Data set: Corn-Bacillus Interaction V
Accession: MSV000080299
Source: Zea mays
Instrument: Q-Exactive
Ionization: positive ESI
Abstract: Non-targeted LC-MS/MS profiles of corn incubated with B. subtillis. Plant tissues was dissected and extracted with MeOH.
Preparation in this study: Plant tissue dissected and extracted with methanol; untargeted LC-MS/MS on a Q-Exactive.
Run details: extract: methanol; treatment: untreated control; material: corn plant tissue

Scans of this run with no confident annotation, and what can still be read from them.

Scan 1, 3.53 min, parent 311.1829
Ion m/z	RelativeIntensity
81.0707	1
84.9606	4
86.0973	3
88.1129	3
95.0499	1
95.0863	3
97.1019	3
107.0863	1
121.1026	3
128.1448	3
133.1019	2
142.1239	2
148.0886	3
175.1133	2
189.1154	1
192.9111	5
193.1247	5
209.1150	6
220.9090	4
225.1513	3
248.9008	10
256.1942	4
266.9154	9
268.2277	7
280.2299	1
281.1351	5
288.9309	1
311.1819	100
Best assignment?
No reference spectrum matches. No formula scored well. Fragments with one fitting formula: 133.1019 C10H13+, 107.0863 C8H11+, 97.1019 C7H13+, 95.0863 C7H11+, 95.0499 C6H7O+, 88.1129 C5H14N+, 86.0973 C5H12N+, 81.0707 C6H9+. Often a marker: 86.0973 (leucine or isoleucine immonium); isomers are possible.

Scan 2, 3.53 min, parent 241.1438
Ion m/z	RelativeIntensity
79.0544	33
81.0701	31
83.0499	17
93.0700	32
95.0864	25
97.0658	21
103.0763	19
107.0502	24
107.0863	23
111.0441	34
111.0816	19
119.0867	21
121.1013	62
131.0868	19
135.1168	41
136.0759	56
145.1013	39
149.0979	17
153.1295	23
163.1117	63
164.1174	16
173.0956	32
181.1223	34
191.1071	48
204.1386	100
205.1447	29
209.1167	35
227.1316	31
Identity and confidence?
C13H21O4+; most likely C13H20O4 as [M+H]+. No structure assigned.
Peaks: 79.0544 = C6H7+ loss of C7H14O4; 81.0701 = C6H9+ loss of C7H12O4; 83.0499 = C5H7O+ loss of C8H14O3; 93.0700 = C7H9+ loss of C6H12O4; 95.0864 = C7H11+ loss of C6H10O4; 97.0658 = C6H9O+ loss of C7H12O3; 103.0763 = C5H11O2+ loss of C8H10O2; 107.0502 = C7H7O+ loss of C6H14O3; 107.0863 = C8H11+ loss of C5H10O4; 111.0441 = C6H7O2+ loss of C7H14O2; 121.1013 = C9H13+ loss of C4H8O4; 135.1168 = C10H15+ loss of C3H6O4; 145.1013 = C11H13+ loss of C2H8O4; 163.1117 = C11H15O+ loss of C2H6O3; 173.0956 = C12H13O+ loss of CH8O3; 181.1223 = C11H17O2+ loss of C2H4O2; 191.1071 = C12H15O2+ loss of CH6O2; 209.1167 = C12H17O3+ loss of CH4O

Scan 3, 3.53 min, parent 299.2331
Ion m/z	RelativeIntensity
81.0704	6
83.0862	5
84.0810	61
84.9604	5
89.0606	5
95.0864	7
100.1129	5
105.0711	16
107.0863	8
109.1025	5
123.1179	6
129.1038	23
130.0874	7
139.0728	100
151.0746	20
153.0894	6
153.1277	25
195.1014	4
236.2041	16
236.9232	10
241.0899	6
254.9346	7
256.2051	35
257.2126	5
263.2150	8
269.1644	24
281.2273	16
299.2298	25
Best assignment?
Tentative composition C16H31N2O3+. Some main peaks are unassigned, so the spectrum may be mixed.

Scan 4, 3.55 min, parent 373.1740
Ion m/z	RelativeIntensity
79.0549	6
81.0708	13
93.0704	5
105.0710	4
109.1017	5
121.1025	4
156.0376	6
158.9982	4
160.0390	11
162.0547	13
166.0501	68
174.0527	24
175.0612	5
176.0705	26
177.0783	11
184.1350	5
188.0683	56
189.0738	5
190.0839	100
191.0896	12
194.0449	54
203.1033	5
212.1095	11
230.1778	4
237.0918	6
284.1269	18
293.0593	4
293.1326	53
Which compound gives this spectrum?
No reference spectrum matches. No formula scored well. Fragments with one fitting formula: 109.1017 C8H13+, 79.0549 C6H7+.

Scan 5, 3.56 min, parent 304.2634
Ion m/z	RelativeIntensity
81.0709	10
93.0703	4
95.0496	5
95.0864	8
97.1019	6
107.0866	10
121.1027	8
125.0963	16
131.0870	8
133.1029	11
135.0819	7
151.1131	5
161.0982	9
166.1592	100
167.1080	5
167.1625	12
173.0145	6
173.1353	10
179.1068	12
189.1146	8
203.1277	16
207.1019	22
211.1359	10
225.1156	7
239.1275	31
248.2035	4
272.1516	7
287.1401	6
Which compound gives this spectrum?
Tentative composition C20H34NO+.
Peaks: 81.0709 = C6H9+; 93.0703 = C7H9+; 95.0496 = C6H7O+; 95.0864 = C7H11+; 97.1019 = C7H13+; 107.0866 = C8H11+ loss of C12H23NO; 125.0963 = C8H13O+ loss of C12H21N; 166.1592 = C11H20N+ loss of C9H14O

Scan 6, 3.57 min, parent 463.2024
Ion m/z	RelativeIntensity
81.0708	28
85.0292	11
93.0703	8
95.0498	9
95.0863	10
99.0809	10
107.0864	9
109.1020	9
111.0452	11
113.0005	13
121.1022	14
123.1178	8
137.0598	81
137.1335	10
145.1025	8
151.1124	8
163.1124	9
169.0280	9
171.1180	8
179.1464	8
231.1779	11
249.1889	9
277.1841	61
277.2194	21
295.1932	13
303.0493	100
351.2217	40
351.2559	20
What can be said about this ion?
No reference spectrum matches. No formula scored well. Fragments with one fitting formula: 163.1124 C11H15O+, 151.1124 C10H15O+, 109.1020 C8H13+, 107.0864 C8H11+, 99.0809 C6H11O+, 95.0863 C7H11+, 95.0498 C6H7O+, 93.0703 C7H9+, 85.0292 C4H5O2+.

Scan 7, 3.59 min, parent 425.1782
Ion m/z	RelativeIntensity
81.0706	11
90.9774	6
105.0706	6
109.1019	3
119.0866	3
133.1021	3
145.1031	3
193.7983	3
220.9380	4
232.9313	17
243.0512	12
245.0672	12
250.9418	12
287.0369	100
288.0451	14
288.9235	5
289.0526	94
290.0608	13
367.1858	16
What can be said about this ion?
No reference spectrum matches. No formula scored well. Fragments with one fitting formula: 105.0706 C8H9+, 81.0706 C6H9+.

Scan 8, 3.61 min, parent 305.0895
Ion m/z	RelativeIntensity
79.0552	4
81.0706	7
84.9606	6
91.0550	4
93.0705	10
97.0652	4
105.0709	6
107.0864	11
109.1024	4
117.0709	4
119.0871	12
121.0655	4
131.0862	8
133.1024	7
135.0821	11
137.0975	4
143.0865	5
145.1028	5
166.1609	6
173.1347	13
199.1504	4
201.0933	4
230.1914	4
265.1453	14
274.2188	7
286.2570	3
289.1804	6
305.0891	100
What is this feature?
Tentative composition C16H14N2NaO3+. A better scan would help confirm this.

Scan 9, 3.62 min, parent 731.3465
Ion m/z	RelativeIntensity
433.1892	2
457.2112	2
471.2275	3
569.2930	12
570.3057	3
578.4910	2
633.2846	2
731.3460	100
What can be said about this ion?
C33H56NaO16+; most likely C33H56O16 as [M+Na]+. No structure assigned. Another ion of the same compound would help confirm this.
Peaks: 569.2930 = C27H46NaO11+ loss of C6H10O5; 570.3057 = C29H46O11+•; 731.3460 = C33H56NaO16+ precursor

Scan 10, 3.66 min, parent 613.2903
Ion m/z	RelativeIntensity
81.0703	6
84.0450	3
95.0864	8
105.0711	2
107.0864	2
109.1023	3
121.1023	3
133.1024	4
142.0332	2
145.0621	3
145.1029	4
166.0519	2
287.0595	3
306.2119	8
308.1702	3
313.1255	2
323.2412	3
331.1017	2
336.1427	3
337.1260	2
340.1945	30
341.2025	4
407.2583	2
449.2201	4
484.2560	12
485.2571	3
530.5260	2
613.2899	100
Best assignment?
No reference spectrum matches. No formula scored well. Fragments with one fitting formula: 107.0864 C8H11+, 84.0450 C4H6NO+, 81.0703 C6H9+.

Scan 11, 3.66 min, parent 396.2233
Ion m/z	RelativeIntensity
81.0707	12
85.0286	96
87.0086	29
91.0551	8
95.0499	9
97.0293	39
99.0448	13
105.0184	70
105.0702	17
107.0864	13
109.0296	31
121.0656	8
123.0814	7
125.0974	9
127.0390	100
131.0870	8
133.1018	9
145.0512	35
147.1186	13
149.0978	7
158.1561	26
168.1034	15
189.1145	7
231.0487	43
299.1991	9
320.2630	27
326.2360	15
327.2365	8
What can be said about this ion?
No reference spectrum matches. No formula scored well. Fragments with one fitting formula: 133.1018 C10H13+, 127.0390 C6H7O3+, 121.0656 C8H9O+, 107.0864 C8H11+, 105.0702 C8H9+, 105.0184 C3H5O4+, 99.0448 C5H7O2+, 95.0499 C6H7O+, 91.0551 C7H7+, 87.0086 C3H3O3+, 85.0286 C4H5O2+, 81.0707 C6H9+.

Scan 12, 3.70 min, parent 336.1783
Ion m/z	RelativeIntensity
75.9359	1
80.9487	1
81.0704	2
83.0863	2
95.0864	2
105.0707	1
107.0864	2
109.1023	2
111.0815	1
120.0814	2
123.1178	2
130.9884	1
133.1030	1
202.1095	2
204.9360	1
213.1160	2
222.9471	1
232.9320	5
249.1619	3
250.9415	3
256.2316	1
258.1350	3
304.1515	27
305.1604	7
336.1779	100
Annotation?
Tentative composition C16H27NNaO5+.
Peaks: 81.0704 = C6H9+; 83.0863 = C6H11+; 95.0864 = C7H11+; 105.0707 = C8H9+; 107.0864 = C8H11+; 111.0815 = C7H11O+; 120.0814 = C8H10N+; 123.1178 = C9H15+; 258.1350 = C12H20NO5+ loss of C4H7Na; 304.1515 = C15H23NNaO4+ loss of CH4O; 305.1604 = C15H24NNaO4+•; 336.1779 = C16H27NNaO5+ precursor

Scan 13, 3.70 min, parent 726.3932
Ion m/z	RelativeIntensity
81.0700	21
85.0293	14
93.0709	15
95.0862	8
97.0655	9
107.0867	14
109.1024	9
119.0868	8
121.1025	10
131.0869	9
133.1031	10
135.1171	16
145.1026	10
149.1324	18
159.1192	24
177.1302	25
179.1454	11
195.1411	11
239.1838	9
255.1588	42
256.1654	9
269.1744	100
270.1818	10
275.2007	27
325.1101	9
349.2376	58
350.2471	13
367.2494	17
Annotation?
Tentative composition C33H60NO16+.
Peaks: 81.0700 = C6H9+; 85.0293 = C4H5O2+; 93.0709 = C7H9+; 95.0862 = C7H11+; 97.0655 = C6H9O+; 135.1171 = C10H15+; 149.1324 = C11H17+; 255.1588 = C14H23O4+; 269.1744 = C15H25O4+; 275.2007 = C18H27O2+; 349.2376 = C21H33O4+; 350.2471 = C24H32NO+; 367.2494 = C21H35O5+

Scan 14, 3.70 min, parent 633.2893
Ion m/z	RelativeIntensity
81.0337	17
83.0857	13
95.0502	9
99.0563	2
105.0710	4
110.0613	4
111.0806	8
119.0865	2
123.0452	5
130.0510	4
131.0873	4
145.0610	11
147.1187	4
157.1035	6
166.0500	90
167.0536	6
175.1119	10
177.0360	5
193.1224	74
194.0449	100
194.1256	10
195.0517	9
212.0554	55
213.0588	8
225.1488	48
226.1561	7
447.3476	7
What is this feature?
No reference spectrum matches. No formula scored well. Fragments with one fitting formula: 145.0610 C5H9N2O3+, 111.0806 C7H11O+, 83.0857 C6H11+, 81.0337 C5H5O+.

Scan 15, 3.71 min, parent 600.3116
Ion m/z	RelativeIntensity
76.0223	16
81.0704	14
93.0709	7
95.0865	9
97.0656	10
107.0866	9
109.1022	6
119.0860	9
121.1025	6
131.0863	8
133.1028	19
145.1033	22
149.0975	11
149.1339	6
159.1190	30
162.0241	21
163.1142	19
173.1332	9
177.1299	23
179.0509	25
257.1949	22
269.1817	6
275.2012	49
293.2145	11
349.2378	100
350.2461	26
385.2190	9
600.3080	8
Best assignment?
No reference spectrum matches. No formula scored well. Fragments with one fitting formula: 173.1332 C13H17+, 131.0863 C10H11+, 119.0860 C9H11+, 97.0656 C6H9O+, 81.0704 C6H9+.

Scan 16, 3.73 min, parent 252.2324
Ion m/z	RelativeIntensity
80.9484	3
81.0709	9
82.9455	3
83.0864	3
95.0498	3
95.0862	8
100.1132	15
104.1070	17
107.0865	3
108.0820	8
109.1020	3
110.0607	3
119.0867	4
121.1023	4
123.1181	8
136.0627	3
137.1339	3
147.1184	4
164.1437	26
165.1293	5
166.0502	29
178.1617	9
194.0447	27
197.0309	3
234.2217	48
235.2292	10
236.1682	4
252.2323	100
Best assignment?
C16H30NO+; most likely C16H29NO as [M+H]+. No structure assigned.
Peaks: 81.0709 = C6H9+ loss of C10H21NO; 83.0864 = C6H11+ loss of C10H19NO; 95.0498 = C6H7O+ loss of C10H23N; 95.0862 = C7H11+ loss of C9H19NO; 104.1070 = C5H14NO+ loss of C11H16; 107.0865 = C8H11+ loss of C8H19NO; 109.1020 = C8H13+ loss of C8H17NO; 110.0607 = C6H8NO+ loss of C10H22; 121.1023 = C9H13+ loss of C7H17NO; 164.1437 = C11H18N+ loss of C5H12O; 234.2217 = C16H28N+ loss of H2O; 252.2323 = C16H30NO+ precursor

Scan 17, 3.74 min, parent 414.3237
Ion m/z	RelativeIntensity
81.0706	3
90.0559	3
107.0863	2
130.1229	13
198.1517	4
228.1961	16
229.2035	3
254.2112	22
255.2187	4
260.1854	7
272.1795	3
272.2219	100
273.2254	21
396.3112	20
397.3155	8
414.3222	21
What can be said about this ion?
Tentative composition C23H44NO5+. A better scan would help confirm this.
Peaks: 130.1229 = C7H16NO+; 228.1961 = C13H26NO2+ loss of C10H18O3; 254.2112 = C15H28NO2+ loss of C8H16O3; 260.1854 = C13H26NO4+ loss of C10H18O; 272.2219 = C15H30NO3+ loss of C8H14O2; 396.3112 = C23H42NO4+ loss of H2O; 414.3222 = C23H44NO5+ precursor

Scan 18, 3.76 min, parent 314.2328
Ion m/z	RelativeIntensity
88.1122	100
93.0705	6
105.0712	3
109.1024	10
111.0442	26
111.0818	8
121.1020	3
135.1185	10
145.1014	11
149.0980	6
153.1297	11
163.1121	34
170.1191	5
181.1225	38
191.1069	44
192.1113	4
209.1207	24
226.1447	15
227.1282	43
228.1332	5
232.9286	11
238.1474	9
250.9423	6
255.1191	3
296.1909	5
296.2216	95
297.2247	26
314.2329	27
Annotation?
Tentative composition C17H32NO4+.
Peaks: 88.1122 = C5H14N+; 93.0705 = C7H9+; 111.0442 = C6H7O2+; 145.1014 = C11H13+ loss of C6H19NO4; 163.1121 = C11H15O+ loss of C6H17NO3; 181.1225 = C11H17O2+ loss of C6H15NO2; 226.1447 = C12H20NO3+ loss of C5H12O; 227.1282 = C12H19O4+ loss of C5H13N; 296.2216 = C17H30NO3+ loss of H2O; 314.2329 = C17H32NO4+ precursor

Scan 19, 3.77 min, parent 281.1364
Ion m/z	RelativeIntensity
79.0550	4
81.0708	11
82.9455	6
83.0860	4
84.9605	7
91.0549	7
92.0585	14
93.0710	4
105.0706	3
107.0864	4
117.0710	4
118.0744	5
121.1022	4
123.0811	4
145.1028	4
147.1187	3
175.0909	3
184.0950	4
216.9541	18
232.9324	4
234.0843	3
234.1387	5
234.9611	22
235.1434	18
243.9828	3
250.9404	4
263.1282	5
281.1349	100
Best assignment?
Tentative composition C13H22NaO5+. A better scan would help confirm this.
